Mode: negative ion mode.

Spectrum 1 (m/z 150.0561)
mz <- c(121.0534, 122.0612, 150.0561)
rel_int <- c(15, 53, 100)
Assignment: [M-H-H2O]- of C8H11NO3; best candidate, uncertain: pyridoxine, Cc1ncc(CO)c(CO)c1O. This ion alone may not settle the call. (p = 0.53). Retention time: 1.2 min. CE 40.
Annotated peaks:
121.0534 C7H7NO-•
122.0612 C7H8NO- (CO lost)
150.0561 C8H8NO2- precursor

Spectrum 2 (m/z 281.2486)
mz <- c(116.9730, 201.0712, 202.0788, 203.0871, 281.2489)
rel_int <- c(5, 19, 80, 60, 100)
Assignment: Composition C18H33O2-; not identified further. Some main peaks are unassigned, so the spectrum may be mixed. Retention time: 1.2 min. CE 40.

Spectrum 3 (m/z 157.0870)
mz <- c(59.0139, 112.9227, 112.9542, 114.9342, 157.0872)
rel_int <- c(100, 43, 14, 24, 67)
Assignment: Likely formula C8H14O3 ([M-H]-, ion C8H13O3-). (p = 0.74) The spectrum may be mixed. Retention time: 1.2 min. CE 40.
Annotated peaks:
59.0139 C2H3O2- (C6H10O lost)
157.0872 C8H13O3- precursor

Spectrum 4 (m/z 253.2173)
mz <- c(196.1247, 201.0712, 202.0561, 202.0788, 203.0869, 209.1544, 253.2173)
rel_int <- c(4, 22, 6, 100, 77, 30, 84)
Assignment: Likely formula C16H30O2 ([M-H]-, ion C16H29O2-). Some main peaks are unassigned, so the spectrum may be mixed. Retention time: 1.2 min. CE 40.

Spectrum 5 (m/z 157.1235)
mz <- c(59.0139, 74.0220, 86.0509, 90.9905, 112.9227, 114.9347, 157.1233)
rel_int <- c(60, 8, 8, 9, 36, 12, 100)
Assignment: Composition C9H17O2-; not identified further. This scan alone may not settle the call. The spectrum may be mixed. Retention time: 1.2 min. CE 40.

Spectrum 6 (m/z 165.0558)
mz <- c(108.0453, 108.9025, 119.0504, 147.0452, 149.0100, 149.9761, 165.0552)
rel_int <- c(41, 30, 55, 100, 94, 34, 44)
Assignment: Best ion formula, uncertain: C9H9O3-. This ion alone may not settle the call. Some main peaks are unassigned, so the spectrum may be mixed. Retention time: 1.2 min. CE 40.

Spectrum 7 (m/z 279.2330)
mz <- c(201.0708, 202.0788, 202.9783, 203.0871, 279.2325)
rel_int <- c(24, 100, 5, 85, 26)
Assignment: Best ion formula, uncertain: C18H31O2-. Some main peaks are unassigned, so the spectrum may be mixed. Retention time: 1.2 min. CE 40.

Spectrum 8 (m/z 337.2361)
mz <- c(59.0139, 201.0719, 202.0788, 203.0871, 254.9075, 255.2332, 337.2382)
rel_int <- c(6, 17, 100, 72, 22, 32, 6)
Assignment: Best ion formula, uncertain: C18H34NaO4-. This ion alone may not settle the call. Some main peaks are unassigned, so the spectrum may be mixed. Retention time: 1.2 min. CE 40.

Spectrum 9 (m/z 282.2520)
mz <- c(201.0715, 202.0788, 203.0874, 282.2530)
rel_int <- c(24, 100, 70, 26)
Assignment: Composition C18H33O2-; not identified further. The selected precursor is its M+1 isotope peak. Retention time: 1.2 min. CE 40.

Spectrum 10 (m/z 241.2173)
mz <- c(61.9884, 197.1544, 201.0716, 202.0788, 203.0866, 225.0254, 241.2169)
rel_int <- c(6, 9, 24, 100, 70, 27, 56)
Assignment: Composition C15H29O2-; not identified further. Some main peaks are unassigned, so the spectrum may be mixed. The spectrum may be mixed. Retention time: 1.3 min. CE 40.

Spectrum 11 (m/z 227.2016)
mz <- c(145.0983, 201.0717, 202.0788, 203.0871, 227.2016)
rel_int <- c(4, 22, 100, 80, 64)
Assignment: Composition C14H27O2-; not identified further. Some main peaks are unassigned, so the spectrum may be mixed. Retention time: 1.3 min. CE 40.

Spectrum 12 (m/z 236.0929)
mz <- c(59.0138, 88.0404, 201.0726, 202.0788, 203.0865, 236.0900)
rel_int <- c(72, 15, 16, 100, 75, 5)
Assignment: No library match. No confident formula. By mass alone: 88.0404 C3H6NO2-, 59.0138 C2H3O2-. The spectrum may be mixed. Retention time: 1.3 min. CE 40.

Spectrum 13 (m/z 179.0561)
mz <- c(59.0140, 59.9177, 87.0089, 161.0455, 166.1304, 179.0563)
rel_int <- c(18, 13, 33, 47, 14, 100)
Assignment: Likely formula C6H12O6 ([M-H]-, ion C6H11O6-). (p = 0.84). Retention time: 1.3 min. CE 30.
Annotated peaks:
59.0140 C2H3O2- (C4H8O4 lost)
87.0089 C3H3O3- (C3H8O3 lost)
161.0455 C6H9O5- (H2O lost)
179.0563 C6H11O6- precursor

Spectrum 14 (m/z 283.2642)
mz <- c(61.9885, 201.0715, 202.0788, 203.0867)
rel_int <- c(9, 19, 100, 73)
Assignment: Composition C18H35O2-; not identified further. Some main peaks are unassigned, so the spectrum may be mixed. Retention time: 1.3 min. CE 40.

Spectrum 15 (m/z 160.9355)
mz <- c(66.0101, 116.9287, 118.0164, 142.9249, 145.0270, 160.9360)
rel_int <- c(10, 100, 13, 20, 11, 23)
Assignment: Reads as inorganic or metal-containing ion. (p = 0.80). Retention time: 1.3 min. CE 40.

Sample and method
Mass spectrometer: Thermo Orbitrap Exploris 120
Sample: run type: pooled QC; material: Tumor cells; chromatography: HILIC; Atlantis Premier BEH Z-HILIC Column (2.1 × 100 mm, 1.7 μm)
Data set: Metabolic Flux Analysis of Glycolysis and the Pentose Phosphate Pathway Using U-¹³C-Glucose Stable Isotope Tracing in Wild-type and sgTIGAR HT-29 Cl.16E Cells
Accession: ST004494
